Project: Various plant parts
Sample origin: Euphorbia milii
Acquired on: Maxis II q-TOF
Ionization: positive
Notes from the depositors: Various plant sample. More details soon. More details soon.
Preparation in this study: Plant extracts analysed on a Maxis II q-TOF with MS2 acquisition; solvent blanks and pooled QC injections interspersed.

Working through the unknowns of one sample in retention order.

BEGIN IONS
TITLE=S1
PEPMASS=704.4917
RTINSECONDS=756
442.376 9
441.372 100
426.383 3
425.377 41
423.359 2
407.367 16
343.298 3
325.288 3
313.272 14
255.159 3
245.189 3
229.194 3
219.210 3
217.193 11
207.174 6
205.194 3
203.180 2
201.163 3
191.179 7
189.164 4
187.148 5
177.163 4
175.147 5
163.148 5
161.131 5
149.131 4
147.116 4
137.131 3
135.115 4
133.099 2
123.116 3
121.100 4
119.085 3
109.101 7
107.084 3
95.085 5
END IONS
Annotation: Likely formula C37H66O11 ([M+NH4]+, ion C37H70NO11+). Much of the strong signal is not assigned to this ion.

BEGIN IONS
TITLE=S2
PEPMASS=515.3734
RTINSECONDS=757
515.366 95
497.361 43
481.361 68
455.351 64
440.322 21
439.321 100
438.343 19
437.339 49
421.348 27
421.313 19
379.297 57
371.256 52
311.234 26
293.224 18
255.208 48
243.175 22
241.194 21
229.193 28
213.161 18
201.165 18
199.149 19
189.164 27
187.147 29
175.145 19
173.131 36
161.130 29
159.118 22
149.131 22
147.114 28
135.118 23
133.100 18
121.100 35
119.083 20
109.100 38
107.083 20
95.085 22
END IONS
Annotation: Ion formula probably C32H51O5+. A better scan would help confirm this. Confidence 0.68.
Peaks: 95.085 C7H11+; 107.083 C8H11+; 109.100 C8H13+; 135.118 C10H15+; 159.118 C12H15+; 173.131 C13H17+; 187.147 C14H19+; 189.164 C14H21+; 199.149 C15H19+; 201.165 C15H21+; 229.193 C17H25+; 241.194 C18H25+; 243.175 C17H23O+; 255.208 C19H27+; 293.224 C22H29+; 311.234 C22H31O+; 371.256 C24H35O3+; 379.297 C27H39O+; 421.313 C29H41O2+ (loss of C3H10O3); 421.348 C30H45O+ (loss of C2H6O4); 437.339 C30H45O2+ (loss of C2H6O3); 439.321 C29H43O3+ (loss of C3H8O2); 455.351 C30H47O3+ (loss of C2H4O2); 497.361 C32H49O4+ (loss of H2O)

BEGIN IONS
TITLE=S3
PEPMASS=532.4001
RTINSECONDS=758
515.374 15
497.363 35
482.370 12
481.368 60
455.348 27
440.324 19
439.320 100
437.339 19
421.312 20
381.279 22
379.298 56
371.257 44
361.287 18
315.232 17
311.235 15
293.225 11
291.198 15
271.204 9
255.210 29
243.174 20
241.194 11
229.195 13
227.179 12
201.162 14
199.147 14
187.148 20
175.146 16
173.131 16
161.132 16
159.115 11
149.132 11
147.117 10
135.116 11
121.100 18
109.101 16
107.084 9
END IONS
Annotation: Likely formula C32H50O5 ([M+NH4]+, ion C32H54NO5+). Confidence 0.90.
Peaks: 107.084 C8H11+; 109.101 C8H13+; 135.116 C10H15+; 147.117 C11H15+; 159.115 C12H15+; 173.131 C13H17+; 175.146 C13H19+; 187.148 C14H19+; 199.147 C15H19+; 201.162 C15H21+; 227.179 C17H23+; 229.195 C17H25+; 241.194 C18H25+; 243.174 C17H23O+; 255.210 C19H27+; 271.204 C19H27O+; 311.235 C22H31O+; 315.232 C21H31O2+; 371.257 C24H35O3+; 421.312 C29H41O2+; 437.339 C30H45O2+ (loss of C2H9NO3); 439.320 C29H43O3+ (loss of C3H11NO2); 455.348 C30H47O3+ (loss of C2H7NO2); 497.363 C32H49O4+ (loss of H2O + NH3); 515.374 C32H51O5+ (loss of NH3)

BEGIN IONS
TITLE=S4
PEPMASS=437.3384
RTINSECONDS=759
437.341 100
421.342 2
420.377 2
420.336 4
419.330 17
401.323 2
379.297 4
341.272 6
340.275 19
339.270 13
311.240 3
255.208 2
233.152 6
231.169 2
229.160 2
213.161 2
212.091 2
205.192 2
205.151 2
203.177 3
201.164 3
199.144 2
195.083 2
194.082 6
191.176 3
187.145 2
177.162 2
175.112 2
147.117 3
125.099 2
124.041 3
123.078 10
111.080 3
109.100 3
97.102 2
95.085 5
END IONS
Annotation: Ion formula probably C30H45O2+. A better scan would help confirm this. Confidence 0.81.
Peaks: 95.085 C7H11+; 97.102 C7H13+; 109.100 C8H13+; 111.080 C7H11O+; 123.078 C8H11O+; 147.117 C11H15+; 175.112 C12H15O+; 177.162 C13H21+; 201.164 C15H21+; 203.177 C15H23+; 205.192 C15H25+; 213.161 C16H21+; 229.160 C16H21O+; 233.152 C15H21O2+; 255.208 C19H27+; 311.240 C22H31O+; 339.270 C24H35O+ (loss of C6H10O); 379.297 C27H39O+ (loss of C3H6O); 401.323 C30H41+ (loss of 2 H2O); 419.330 C30H43O+ (loss of H2O); 437.341 precursor

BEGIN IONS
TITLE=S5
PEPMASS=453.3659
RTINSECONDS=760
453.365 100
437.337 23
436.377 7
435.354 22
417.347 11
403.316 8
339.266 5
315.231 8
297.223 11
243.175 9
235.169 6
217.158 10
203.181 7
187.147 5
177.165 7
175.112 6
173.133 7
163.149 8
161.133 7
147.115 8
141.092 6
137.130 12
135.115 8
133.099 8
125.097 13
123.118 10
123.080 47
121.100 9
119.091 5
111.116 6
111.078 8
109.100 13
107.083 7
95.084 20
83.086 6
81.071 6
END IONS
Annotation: Neutral losses: H2O to 435.354, 2 H2O to 417.347. Tentative formulas, best first: C26H49N2O4+, score 0.56. If right, neutral C26H48N2O4, [M+H]+. Under C26H49N2O4+: peaks explained: 437.337 C25H45N2O4+, 435.354 C26H47N2O3+, 417.347 C26H45N2O2+, 315.231 C16H31N2O4+, 243.175 C17H23O+, 235.169 C15H23O2+, 217.158 C15H21O+, 203.181 C15H23+, 187.147 C14H19+, 177.165 C13H21+, 175.112 C12H15O+, 173.133 C13H17+, 163.149 C12H19+, 141.092 C8H13O2+, 137.130 C10H17+, 135.115 C10H15+, 125.097 C8H13O+, 123.118 C9H15+, 123.080 C8H11O+, 111.116 C8H15+, 109.100 C8H13+, 95.084 C7H11+, 83.086 C6H11+, 81.071 C6H9+. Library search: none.

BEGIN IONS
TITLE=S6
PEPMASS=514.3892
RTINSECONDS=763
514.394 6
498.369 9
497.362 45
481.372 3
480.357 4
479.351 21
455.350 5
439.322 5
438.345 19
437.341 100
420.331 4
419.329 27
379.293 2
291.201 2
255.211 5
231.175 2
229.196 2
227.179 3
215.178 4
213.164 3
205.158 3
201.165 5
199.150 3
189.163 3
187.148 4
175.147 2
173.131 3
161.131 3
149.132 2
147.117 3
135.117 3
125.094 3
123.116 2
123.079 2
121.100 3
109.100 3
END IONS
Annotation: Ion formula probably C32H52NO4+. Confidence 0.75.
Peaks: 187.148 C14H19+; 201.165 C15H21+; 255.211 C19H27+; 419.329 C30H43O+ (loss of C2H9NO3); 437.341 C30H45O2+ (loss of C2H7NO2); 439.322 C29H43O3+ (loss of C3H9NO); 455.350 C30H47O3+ (loss of C2H5NO); 479.351 C32H47O3+ (loss of H2O + NH3); 497.362 C32H49O4+ (loss of NH3)

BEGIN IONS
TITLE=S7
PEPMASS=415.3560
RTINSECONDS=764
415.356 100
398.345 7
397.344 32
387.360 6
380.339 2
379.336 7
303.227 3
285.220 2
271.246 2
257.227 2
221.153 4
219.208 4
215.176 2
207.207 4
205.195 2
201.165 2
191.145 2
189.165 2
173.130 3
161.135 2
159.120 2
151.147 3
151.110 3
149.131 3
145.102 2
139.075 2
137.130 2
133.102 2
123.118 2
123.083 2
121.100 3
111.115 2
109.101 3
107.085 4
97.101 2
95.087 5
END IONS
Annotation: Ion formula probably C28H47O2+. Confidence 0.81.
Peaks: 95.087 C7H11+; 97.101 C7H13+; 107.085 C8H11+; 109.101 C8H13+; 111.115 C8H15+; 123.118 C9H15+; 137.130 C10H17+; 139.075 C8H11O2+; 145.102 C11H13+; 151.110 C10H15O+; 151.147 C11H19+; 173.130 C13H17+; 189.165 C14H21+; 191.145 C13H19O+; 201.165 C15H21+; 205.195 C15H25+; 219.208 C16H27+; 221.153 C14H21O2+; 257.227 C19H29+; 285.220 C20H29O+; 379.336 C28H43+ (loss of 2 H2O); 387.360 C27H47O+ (loss of CO); 397.344 C28H45O+ (loss of H2O); 415.356 precursor
Chance of each structure for C28H46O2 [M+H]+: CC(C)=C(C)CCC(C)C1C(O)CC2C3CC=C4CC(O)CCC4(C)C3CCC21C: 13%; zymosterol intermediate 1a, CC(C)=CCCC(C)C1CCC2C3=C(CCC21C)C1(C)CCC(O)C(CO)C1CC3: 8%; 5alpha-ergosta-7,22-diene-3beta,5-diol, CC(C)C(C)C=CC(C)C1CCC2C3=CCC4(O)CC(O)CCC4(C)C3CCC21C: 6%; something else: 73%

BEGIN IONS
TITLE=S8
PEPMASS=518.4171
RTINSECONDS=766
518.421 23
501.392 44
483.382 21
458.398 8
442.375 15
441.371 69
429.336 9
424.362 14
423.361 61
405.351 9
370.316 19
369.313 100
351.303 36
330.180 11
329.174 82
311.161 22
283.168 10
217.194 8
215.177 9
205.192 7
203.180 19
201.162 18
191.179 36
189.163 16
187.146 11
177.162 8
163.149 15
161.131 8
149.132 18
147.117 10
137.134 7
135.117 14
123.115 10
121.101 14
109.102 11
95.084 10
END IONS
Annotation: Ion formula probably C32H56NO4+. Confidence 0.54.
Peaks: 95.084 C7H11+; 109.102 C8H13+; 123.115 C9H15+; 135.117 C10H15+; 137.134 C10H17+; 147.117 C11H15+; 163.149 C12H19+; 177.162 C13H21+; 187.146 C14H19+; 189.163 C14H21+; 191.179 C14H23+; 201.162 C15H21+; 203.180 C15H23+; 215.177 C16H23+; 217.194 C16H25+; 283.168 C19H23O2+; 369.313 C26H41O+; 405.351 C30H45+; 423.361 C30H47O+ (loss of C2H9NO3); 429.336 C28H45O3+ (loss of C4H11NO); 441.371 C30H49O2+ (loss of C2H7NO2); 458.398 C30H52NO2+ (loss of C2H4O2); 483.382 C32H51O3+ (loss of H2O + NH3); 501.392 C32H53O4+ (loss of NH3); 518.421 precursor

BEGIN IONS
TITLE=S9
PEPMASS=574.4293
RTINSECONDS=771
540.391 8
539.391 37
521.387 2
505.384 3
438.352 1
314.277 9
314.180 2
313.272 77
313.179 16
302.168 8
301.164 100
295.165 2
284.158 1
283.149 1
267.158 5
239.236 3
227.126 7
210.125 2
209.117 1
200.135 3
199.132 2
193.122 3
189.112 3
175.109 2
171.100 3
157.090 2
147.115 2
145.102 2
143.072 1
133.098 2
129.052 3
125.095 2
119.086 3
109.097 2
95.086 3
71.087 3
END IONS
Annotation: Ion formula probably C31H60NO8+.
Peaks: 227.126 C12H19O4+; 267.158 C15H23O4+; 301.164 C15H25O6+; 313.179 C20H25O3+; 313.272 C19H37O3+; 539.391 C31H55O7+ (loss of H2O + NH3); 540.391 C30H54NO7+ (loss of CH6O)

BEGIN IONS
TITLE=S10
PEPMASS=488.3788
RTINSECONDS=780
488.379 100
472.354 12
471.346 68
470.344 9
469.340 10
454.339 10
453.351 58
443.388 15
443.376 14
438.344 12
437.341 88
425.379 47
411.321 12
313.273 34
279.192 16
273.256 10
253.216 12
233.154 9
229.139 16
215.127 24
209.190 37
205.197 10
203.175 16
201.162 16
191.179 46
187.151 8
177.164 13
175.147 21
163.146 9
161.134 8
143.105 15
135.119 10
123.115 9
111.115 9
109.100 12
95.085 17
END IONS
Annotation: Ion formula probably C30H50NO4+. A better scan would help confirm this. Confidence 0.61.
Peaks: 95.085 C7H11+; 109.100 C8H13+; 143.105 C8H15O2+; 163.146 C12H19+; 175.147 C13H19+; 177.164 C13H21+; 191.179 C14H23+; 201.162 C15H21+; 205.197 C15H25+; 209.190 C14H25O+; 215.127 C11H19O4+; 233.154 C15H21O2+; 253.216 C16H29O2+; 273.256 C20H33+; 279.192 C17H27O3+; 313.273 C19H37O3+; 411.321 C28H43O2+ (loss of C2H7NO2); 471.346 C30H47O4+ (loss of NH3)

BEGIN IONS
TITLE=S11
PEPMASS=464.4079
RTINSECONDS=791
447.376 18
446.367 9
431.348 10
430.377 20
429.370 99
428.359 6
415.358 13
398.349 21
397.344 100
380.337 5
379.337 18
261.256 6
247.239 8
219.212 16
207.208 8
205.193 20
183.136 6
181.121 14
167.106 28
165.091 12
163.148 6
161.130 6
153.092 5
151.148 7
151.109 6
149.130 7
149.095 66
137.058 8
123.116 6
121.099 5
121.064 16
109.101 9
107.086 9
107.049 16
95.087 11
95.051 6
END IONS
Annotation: Ion formula probably C29H54NO3+. Confidence 0.57.
Peaks: 95.051 C6H7O+; 95.087 C7H11+; 107.049 C7H7O+; 107.086 C8H11+; 109.101 C8H13+; 121.064 C8H9O+; 123.116 C9H15+; 137.058 C8H9O2+; 149.095 C10H13O+; 151.148 C11H19+; 153.092 C9H13O2+; 163.148 C12H19+; 165.091 C10H13O2+; 167.106 C10H15O2+; 181.121 C11H17O2+; 183.136 C11H19O2+; 205.193 C15H25+; 207.208 C15H27+; 219.212 C16H27+; 247.239 C18H31+; 261.256 C19H33+; 379.337 C28H43+ (loss of CH11NO3); 397.344 C28H45O+ (loss of CH9NO2); 415.358 C28H47O2+ (loss of CH7NO); 429.370 C29H49O2+ (loss of H2O + NH3)

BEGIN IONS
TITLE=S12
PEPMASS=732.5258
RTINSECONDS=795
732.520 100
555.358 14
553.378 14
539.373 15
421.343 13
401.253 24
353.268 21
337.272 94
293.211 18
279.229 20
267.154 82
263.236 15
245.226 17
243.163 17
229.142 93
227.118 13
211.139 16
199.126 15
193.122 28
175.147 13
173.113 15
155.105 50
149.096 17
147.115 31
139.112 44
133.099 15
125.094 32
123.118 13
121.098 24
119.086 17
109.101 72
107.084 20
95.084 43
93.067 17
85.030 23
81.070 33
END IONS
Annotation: By mass alone: 123.118 C9H15+, 85.030 C4H5O2+. No confident formula. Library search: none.

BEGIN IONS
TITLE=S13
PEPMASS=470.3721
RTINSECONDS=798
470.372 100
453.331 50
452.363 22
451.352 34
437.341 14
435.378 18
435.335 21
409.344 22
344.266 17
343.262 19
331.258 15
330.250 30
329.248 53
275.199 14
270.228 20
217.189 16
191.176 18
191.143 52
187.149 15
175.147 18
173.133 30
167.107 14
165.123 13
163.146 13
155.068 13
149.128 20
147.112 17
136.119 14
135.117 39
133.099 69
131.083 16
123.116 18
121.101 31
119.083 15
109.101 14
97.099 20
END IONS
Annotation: Neutral losses: H2O to 452.363, H2O + NH3 to 435.335. Tentative formulas, best first: C29H48N3O2+, score 0.37. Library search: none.

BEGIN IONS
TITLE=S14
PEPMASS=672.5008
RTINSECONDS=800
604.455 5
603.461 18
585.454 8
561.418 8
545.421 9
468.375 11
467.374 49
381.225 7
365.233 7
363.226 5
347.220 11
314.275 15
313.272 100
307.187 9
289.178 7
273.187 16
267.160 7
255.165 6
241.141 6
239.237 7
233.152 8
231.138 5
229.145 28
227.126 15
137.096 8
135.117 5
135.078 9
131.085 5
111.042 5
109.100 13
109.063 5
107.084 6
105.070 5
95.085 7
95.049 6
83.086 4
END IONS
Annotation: Tentative formulas, best first: C37H71NO7P+, score 0.13. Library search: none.

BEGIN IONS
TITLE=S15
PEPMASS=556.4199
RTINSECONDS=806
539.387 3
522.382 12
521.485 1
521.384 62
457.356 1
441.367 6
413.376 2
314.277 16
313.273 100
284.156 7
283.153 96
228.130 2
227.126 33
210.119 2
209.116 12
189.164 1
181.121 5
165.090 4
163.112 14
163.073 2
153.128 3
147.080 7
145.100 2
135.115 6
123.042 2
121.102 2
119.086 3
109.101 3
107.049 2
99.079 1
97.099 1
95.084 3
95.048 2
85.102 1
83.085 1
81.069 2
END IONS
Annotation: Ion formula probably C31H58NO7+.
Peaks: 135.115 C10H15+; 147.080 C10H11O+; 163.112 C11H15O+; 181.121 C11H17O2+; 209.116 C12H17O3+; 227.126 C12H19O4+; 283.153 C15H23O5+; 313.273 C19H37O3+; 441.367 C30H49O2+; 521.384 C31H53O6+ (loss of H2O + NH3); 522.382 C30H52NO6+ (loss of CH6O)

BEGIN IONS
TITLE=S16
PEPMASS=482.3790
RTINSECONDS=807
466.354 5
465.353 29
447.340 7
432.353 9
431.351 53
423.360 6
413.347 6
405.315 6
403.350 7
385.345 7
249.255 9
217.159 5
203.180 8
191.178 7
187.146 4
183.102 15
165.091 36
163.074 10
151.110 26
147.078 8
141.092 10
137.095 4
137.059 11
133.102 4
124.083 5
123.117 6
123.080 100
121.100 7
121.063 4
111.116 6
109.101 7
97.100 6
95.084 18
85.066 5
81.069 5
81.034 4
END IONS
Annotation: Neutral losses: NH3 to 465.353. By mass alone: 111.116 C8H15+, 97.100 C7H13+. No confident formula. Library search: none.
